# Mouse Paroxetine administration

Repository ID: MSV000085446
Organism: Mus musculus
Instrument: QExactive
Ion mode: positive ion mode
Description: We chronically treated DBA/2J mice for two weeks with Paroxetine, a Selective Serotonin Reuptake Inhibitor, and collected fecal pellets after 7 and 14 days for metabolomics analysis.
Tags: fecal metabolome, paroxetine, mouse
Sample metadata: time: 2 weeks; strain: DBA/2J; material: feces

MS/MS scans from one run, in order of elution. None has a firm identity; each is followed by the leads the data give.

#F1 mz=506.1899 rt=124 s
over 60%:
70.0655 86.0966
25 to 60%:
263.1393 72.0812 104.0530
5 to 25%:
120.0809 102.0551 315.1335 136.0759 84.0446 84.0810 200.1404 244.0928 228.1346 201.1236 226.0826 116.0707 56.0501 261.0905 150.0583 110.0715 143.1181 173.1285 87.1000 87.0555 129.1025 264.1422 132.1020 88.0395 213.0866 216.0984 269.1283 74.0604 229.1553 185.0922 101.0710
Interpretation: Fragments with one fitting formula: 102.0551 C4H8NO2+, 86.0966 C5H12N+, 84.0446 C4H6NO+, 72.0812 C4H10N+, 70.0655 C4H8N+. Commonly read as 86.0966 (leucine or isoleucine immonium), 84.0446 (glutamate or glutamine fragment), 70.0655 (proline immonium), though other structures fit. No confident formula. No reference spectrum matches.

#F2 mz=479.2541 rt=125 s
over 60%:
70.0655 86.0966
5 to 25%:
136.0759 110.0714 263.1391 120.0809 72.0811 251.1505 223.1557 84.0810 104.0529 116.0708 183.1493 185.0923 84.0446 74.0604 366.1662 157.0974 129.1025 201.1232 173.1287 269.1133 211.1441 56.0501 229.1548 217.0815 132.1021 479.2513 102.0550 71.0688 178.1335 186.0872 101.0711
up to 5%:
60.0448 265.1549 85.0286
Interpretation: Fragments with one fitting formula: 116.0708 C5H10NO2+, 86.0966 C5H12N+, 84.0810 C5H10N+, 72.0811 C4H10N+, 70.0655 C4H8N+. Commonly read as 86.0966 (leucine or isoleucine immonium), 70.0655 (proline immonium), though other structures fit. Ranked ion formulas (unconfirmed): C28H35N2O5+, score 0.47. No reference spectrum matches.

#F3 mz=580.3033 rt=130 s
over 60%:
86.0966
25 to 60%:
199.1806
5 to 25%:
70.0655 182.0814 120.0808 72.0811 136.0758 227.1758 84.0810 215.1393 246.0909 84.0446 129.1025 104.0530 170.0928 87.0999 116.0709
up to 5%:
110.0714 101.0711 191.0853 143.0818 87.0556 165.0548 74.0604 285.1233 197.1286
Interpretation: Fragments with one fitting formula: 86.0966 C5H12N+, 84.0810 C5H10N+, 84.0446 C4H6NO+, 72.0811 C4H10N+, 70.0655 C4H8N+. Commonly read as 86.0966 (leucine or isoleucine immonium), 70.0655 (proline immonium), though other structures fit. No confident formula. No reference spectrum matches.

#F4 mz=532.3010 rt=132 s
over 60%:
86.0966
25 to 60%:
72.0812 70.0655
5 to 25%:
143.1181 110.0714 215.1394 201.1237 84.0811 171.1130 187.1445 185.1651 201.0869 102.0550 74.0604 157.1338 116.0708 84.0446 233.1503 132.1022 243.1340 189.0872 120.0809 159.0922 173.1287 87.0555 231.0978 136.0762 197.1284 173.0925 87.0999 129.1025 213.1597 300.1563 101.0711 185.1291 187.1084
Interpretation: Ion formula probably C23H42N5O9+. A better scan would help confirm this.

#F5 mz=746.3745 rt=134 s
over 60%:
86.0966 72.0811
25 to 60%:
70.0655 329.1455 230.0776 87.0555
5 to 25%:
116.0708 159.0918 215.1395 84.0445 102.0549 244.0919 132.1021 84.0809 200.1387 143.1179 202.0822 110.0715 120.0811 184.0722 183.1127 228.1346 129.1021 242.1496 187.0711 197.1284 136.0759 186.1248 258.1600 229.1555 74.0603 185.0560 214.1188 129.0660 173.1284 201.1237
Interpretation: Fragments with one fitting formula: 116.0708 C5H10NO2+, 87.0555 C3H7N2O+, 86.0966 C5H12N+, 72.0811 C4H10N+, 70.0655 C4H8N+. Commonly read as 70.0655 (proline immonium), though other structures fit. No confident formula. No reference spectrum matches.

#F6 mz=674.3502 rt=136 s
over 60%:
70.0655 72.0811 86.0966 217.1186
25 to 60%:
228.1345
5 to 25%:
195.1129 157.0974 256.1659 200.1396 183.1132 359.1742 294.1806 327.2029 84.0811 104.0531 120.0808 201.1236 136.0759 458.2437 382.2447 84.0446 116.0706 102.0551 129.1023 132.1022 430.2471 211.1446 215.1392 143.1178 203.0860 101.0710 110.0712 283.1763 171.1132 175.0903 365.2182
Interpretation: Fragments with one fitting formula: 86.0966 C5H12N+, 84.0811 C5H10N+, 84.0446 C4H6NO+, 72.0811 C4H10N+, 70.0655 C4H8N+. Commonly read as 86.0966 (leucine or isoleucine immonium), 84.0811 (lysine or pipecolate immonium), 70.0655 (proline immonium), though other structures fit. No confident formula. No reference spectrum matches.

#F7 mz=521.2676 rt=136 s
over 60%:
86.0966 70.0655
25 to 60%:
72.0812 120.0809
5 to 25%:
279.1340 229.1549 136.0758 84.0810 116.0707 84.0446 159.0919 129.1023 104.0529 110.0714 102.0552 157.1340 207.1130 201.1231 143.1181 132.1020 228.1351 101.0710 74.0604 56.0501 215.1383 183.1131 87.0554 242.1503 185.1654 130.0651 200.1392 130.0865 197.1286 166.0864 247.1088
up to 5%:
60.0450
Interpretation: Fragments with one fitting formula: 116.0707 C5H10NO2+, 86.0966 C5H12N+, 84.0810 C5H10N+, 72.0812 C4H10N+, 70.0655 C4H8N+. Commonly read as 86.0966 (leucine or isoleucine immonium), 84.0810 (lysine or pipecolate immonium), 70.0655 (proline immonium), though other structures fit. Ranked ion formulas (unconfirmed): C27H41N2O6S+, score 0.25. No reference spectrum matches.

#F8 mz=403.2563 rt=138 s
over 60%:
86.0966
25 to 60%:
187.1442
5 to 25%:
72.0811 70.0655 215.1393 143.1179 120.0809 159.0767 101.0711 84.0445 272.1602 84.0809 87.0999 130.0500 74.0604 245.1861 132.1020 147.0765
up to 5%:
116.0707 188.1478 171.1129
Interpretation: Main product ions: 187.1442 C9H19N2O2+, 86.0966 C5H12N+, 72.0811 C4H10N+. Likely formula C18H34N4O6 ([M+H]+, ion C18H35N4O6+).
